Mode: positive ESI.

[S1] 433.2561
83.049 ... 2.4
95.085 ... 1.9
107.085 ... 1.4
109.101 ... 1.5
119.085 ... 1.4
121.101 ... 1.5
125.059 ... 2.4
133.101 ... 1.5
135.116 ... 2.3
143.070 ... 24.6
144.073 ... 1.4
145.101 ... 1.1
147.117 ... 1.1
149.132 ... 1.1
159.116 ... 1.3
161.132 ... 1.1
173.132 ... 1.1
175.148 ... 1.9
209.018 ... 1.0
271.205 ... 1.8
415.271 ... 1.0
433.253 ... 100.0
Likely formula C23H38O6 ([M+Na]+, ion C23H38NaO6+). A better scan would help confirm this. RT 10.1 min.
Annotated peaks: 83.049: C5H7O+; 95.085: C7H11+; 107.085: C8H11+; 109.101: C8H13+; 119.085: C9H11+; 121.101: C9H13+; 125.059: C7H9O2+; 133.101: C10H13+; 135.116: C10H15+; 143.070: C7H11O3+; 145.101: C11H13+; 147.117: C11H15+; 149.132: C11H17+; 159.116: C12H15+; 161.132: C12H17+; 173.132: C13H17+; 175.148: C13H19+; 271.205: C19H27O+; 433.253: precursor

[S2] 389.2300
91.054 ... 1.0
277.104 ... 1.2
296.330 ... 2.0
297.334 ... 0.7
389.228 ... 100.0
Ion formula probably C21H34NaO5+. RT 10.1 min.

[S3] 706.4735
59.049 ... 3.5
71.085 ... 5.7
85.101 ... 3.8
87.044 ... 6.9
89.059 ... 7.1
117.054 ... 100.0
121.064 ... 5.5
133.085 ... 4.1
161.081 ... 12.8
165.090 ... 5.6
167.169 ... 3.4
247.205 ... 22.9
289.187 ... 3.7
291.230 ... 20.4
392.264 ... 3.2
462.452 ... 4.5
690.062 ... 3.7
[M+NH4]+ of C36H64O12; best candidate, uncertain: CCCCCCCCCc1ccc(OCCOCCOCCOCCOCCOCCOCCOCCOCCOCC(=O)OC)cc1. Class: Phenol ethers. RT 10.2 min.
Structure candidates for C36H64O12 [M+NH4]+, most likely first: 0.62 CCCCCCCCCc1ccc(OCCOCCOCCOCCOCCOCCOCCOCCOCCOCC(=O)OC)cc1; 0.06 CCCCCCCCCc1ccc(OCCOCCOCCOCCOCCOCCOCCOCCOCCOCCC(=O)O)cc1; 0.32 not listed
Annotated peaks: 71.085: C5H11+; 87.044: C4H7O2+; 89.059: C4H9O2+; 117.054: C5H9O3+; 121.064: C8H9O+; 133.085: C6H13O3+; 161.081: C7H13O4+; 165.090: C10H13O2+; 247.205: C17H27O+; 291.230: C19H31O2+

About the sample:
Source given for the study: environmental samples
Instrument: LTQ Orbitrap Elite
Preparation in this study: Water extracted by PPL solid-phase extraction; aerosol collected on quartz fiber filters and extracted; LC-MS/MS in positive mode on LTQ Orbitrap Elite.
Latitude and longitude as deposited: 32.63 N, 117.14 W
Setting: surf zone
Method: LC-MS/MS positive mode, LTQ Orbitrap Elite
Extract: PPL solid-phase extraction
Material: seawater or river water
Title: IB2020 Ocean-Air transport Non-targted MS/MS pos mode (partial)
